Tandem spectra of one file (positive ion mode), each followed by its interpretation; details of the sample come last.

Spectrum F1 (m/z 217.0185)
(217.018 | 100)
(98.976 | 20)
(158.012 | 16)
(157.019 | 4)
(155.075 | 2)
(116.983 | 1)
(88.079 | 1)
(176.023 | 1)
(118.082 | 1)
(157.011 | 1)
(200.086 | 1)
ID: Probably not a sample metabolite as such: iron adduct ion, FeC10H11NO+. RT = 0.1 min

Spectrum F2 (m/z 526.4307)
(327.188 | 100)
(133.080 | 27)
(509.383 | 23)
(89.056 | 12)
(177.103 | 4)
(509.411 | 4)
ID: The ion is C27H60NO8+. A better scan would help confirm this. RT = 0.2 min

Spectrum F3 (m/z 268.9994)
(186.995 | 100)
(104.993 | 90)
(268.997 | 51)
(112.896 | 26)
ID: Probably not a sample metabolite as such: salt cluster ion, C6H9O6Na4+. RT = 0.4 min

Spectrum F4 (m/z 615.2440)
(615.248 | 100) [precursor]
(597.232 | 32) [C33H33N4O7+ (H2O lost)]
(315.131 | 17) [C12H19N4O6+]
(299.140 | 5) [C17H19N2O3+]
(284.970 | 5)
(450.969 | 5)
(112.896 | 5)
(287.132 | 5)
(315.160 | 4)
(270.832 | 4)
(301.123 | 4) [C21H17O2+]
(299.046 | 4)
(294.874 | 3)
(524.204 | 3)
(458.981 | 3)
(297.129 | 3)
(462.183 | 3) [C29H24N3O3+ (C4H11NO5 lost)]
(337.010 | 3)
(335.009 | 3)
(350.981 | 3)
(301.042 | 3)
(255.116 | 3) [C20H15+]
(292.875 | 3)
(434.988 | 3)
(516.985 | 3)
(392.916 | 3)
(555.208 | 3)
(524.224 | 3)
ID: Ion formula probably C33H35N4O8+. RT = 0.4 min.
Ranked candidates for C33H34N4O8 [M+H]+: COc1cc(-c2ccc(N3CCCN(c4ccc(-c5cc(OC)c(C(=O)O)c(OC)c5)cn4)CC3)nc2)cc(OC)c1C(=O)O 0.39; not listed 0.61

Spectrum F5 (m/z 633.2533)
(633.253 | 100) [precursor]
(299.139 | 21) [C17H19N2O3+]
(333.147 | 20)
(301.124 | 16)
(616.232 | 6) [C33H34N3O9+ (NH3 lost)]
(255.112 | 5) [C15H15N2O2+]
(315.133 | 5) [C17H19N2O4+]
(283.113 | 5)
(354.982 | 4)
(615.253 | 3)
(317.108 | 3)
(136.940 | 3)
(114.893 | 3)
(615.228 | 3)
(429.166 | 3) [C22H25N2O7+]
(436.962 | 3)
(218.943 | 3)
(515.230 | 3)
(427.147 | 2) [C17H23N4O9+]
(410.933 | 2)
(534.820 | 2)
(458.061 | 2) [C25H14O9+•]
(112.895 | 2)
(300.146 | 2) [C14H22NO6+]
(534.983 | 2)
(452.810 | 2)
(515.199 | 2) [C26H31N2O9+ (C7H6N2 lost)]
(303.133 | 2) [C16H19N2O4+]
ID: C33H37N4O9+; most likely C33H36N4O9 as [M+H]+. No structure assigned. RT = 0.4 min

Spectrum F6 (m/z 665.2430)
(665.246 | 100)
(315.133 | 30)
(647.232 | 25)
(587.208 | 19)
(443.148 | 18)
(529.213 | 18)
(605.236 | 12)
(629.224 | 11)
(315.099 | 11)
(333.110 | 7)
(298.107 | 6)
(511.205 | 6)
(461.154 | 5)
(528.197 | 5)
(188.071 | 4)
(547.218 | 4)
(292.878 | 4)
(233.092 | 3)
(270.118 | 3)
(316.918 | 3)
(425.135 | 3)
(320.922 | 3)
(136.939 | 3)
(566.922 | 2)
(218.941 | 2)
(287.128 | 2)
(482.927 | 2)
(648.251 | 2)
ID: Precursor loses H2O to 647.232, 2 H2O to 629.224. Tentative formulas, best first: C33H37N4O11+ (score 0.17, explains 94%). RT = 0.4 min

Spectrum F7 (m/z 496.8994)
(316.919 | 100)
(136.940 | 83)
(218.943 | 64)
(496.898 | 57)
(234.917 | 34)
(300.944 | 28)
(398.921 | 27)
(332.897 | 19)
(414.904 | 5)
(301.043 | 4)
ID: Likely inorganic or metal-containing ion. RT = 0.4 min

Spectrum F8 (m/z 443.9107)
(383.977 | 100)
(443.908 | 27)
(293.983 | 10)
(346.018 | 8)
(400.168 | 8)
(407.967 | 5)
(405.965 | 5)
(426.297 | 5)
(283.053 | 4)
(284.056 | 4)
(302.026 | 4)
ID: Likely inorganic or metal-containing ion. RT = 0.5 min

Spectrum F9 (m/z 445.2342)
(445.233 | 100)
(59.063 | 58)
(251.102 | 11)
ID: Ion formula probably C24H33N2O6+. This ion alone may not settle the call. RT = 0.5 min

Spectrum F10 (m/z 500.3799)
(500.376 | 100) [precursor]
(483.352 | 55) [C24H51O9+ (NH3 lost)]
(175.133 | 11) [C9H19O3+]
(59.051 | 8)
(233.175 | 8) [C12H25O4+]
(117.091 | 7) [C6H13O2+]
(440.112 | 6)
(291.219 | 6)
(429.335 | 3)
(498.778 | 2)
(232.978 | 2)
(447.343 | 2)
ID: Tentatively PPG (8), CC(O)COC(C)COC(C)COC(C)COC(C)COC(C)COC(C)COC(C)CO or a related isomer (C24H50O9, [M+NH4]+). RT = 0.6 min.
Ranked candidates for C24H50O9 [M+NH4]+: PPG (8), CC(O)COC(C)COC(C)COC(C)COC(C)COC(C)COC(C)COC(C)CO 0.19; CC(O)COC(C)COC(C)COC(C)COCC(C)OCC(C)OCC(C)OCC(C)O 0.07; OCCCOCCCOCCCOCCCOCCCOCCCOCCCOCCCO 0.06; not listed 0.68

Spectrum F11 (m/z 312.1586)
(312.160 | 100) [precursor]
(227.072 | 77) [C14H11O3+ (piece *C(=O)C=CC=CC=Cc1ccc2c(c1)OCO2)]
(169.066 | 49) [C12H9O+ (C7H13NO2 lost)]
(141.070 | 45) [C11H9+ (C8H13NO3 lost)]
(118.087 | 23) [C5H12NO2+ (C14H10O lost)]
(199.074 | 19) [C13H11O2+ (piece *C=CC=CC=Cc1ccc2c(c1)OCO2)]
(197.060 | 16) [C13H9O2+ (C6H13NO lost)]
(295.227 | 14)
(277.218 | 12)
(112.077 | 10)
(115.055 | 7) [C9H7+ (C10H15NO3 lost)]
(131.048 | 7)
(161.059 | 6) [C10H9O2+ (C9H13NO lost)]
(164.109 | 6)
(295.184 | 4)
(69.071 | 4) [C5H9+]
(149.025 | 4)
(217.191 | 3)
(295.139 | 3)
(121.101 | 3)
(103.054 | 2)
(133.103 | 2)
ID: [M+H]+ of C19H21NO3, probably Piperettine, O=C(C=CC=CC=Cc1ccc2c(c1)OCO2)N1CCCCC1. RT = 0.8 min.
Ranked candidates for C19H21NO3 [M+H]+: Piperettine, O=C(C=CC=CC=Cc1ccc2c(c1)OCO2)N1CCCCC1 0.71; not listed 0.29

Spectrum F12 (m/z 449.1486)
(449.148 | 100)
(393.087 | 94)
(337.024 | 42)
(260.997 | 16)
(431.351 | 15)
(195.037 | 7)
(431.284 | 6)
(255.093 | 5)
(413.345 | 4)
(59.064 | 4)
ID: Precursor loses C4H8 to 393.087. Tentative formulas, best first: C20H25N4O6S+ (score 0.10, explains 69%). RT = 0.9 min

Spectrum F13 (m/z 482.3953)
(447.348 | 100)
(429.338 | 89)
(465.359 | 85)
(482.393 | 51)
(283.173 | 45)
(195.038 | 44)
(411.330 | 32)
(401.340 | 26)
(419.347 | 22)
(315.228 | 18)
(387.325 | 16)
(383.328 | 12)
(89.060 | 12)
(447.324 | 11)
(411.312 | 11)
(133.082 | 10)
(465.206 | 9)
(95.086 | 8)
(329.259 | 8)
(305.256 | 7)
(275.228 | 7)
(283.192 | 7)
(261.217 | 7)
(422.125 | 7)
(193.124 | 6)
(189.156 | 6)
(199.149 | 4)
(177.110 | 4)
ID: Fragments with one fitting formula: 95.086 C7H11+, 89.060 C4H9O2+. RT = 0.9 min

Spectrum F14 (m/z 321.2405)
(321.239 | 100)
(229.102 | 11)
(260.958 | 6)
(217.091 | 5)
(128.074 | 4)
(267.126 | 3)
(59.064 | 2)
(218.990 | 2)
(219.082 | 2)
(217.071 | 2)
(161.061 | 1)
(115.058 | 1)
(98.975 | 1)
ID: Ion formula probably C18H34NaO3+. This ion alone may not settle the call. RT = 1.0 min

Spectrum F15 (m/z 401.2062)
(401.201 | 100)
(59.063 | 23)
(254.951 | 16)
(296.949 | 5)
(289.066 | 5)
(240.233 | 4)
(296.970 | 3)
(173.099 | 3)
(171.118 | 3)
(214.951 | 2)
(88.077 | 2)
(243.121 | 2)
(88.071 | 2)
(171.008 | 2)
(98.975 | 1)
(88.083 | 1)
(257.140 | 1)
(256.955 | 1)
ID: Fragments with one fitting formula: 171.118 C13H15+, 88.077 C4H10NO+. RT = 1.0 min

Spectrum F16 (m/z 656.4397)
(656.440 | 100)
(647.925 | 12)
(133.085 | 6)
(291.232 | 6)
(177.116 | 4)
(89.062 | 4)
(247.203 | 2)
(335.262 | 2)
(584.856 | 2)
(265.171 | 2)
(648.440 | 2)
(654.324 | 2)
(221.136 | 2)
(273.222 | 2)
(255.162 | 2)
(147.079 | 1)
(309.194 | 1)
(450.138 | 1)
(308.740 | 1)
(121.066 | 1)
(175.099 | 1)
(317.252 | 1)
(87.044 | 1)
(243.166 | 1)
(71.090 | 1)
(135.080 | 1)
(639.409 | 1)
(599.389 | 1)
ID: Fragments with one fitting formula: 121.066 C8H9O+, 87.044 C4H7O2+. RT = 1.0 min

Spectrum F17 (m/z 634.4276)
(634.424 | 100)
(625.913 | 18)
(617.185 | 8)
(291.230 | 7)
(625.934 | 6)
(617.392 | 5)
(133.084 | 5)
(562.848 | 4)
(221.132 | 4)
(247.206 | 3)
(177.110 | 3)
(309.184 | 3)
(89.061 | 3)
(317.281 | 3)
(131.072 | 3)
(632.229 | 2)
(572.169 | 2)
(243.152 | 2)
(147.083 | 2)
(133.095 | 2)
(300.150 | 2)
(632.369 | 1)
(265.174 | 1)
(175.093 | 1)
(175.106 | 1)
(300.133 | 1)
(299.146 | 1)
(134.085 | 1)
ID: Fragments with one fitting formula: 89.061 C4H9O2+. RT = 1.1 min

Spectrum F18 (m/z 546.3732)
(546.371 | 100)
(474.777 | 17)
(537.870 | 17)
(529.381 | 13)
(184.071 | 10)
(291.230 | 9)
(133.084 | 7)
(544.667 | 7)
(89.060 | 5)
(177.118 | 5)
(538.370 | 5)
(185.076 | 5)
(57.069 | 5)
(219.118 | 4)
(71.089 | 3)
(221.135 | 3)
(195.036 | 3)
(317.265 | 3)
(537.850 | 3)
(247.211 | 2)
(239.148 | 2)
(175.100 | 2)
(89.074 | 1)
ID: Fragments with one fitting formula: 89.060 C4H9O2+, 57.069 C4H9+. RT = 1.2 min

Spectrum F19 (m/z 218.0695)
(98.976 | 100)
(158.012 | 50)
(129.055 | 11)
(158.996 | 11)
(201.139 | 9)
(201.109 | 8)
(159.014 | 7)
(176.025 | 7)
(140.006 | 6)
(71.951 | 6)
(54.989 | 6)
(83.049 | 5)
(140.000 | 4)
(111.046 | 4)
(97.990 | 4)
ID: Probably not a sample metabolite as such: calcium adduct ion, CaC7H16NO4+. RT = 1.2 min

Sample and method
Organism or sample type: Homo sapiens
Sample: method: QTOF positive mode; treatment: electroconvulsive therapy; material: blood plasma; time: baseline before first ECT; clinical group: treatment-resistant depression
Title: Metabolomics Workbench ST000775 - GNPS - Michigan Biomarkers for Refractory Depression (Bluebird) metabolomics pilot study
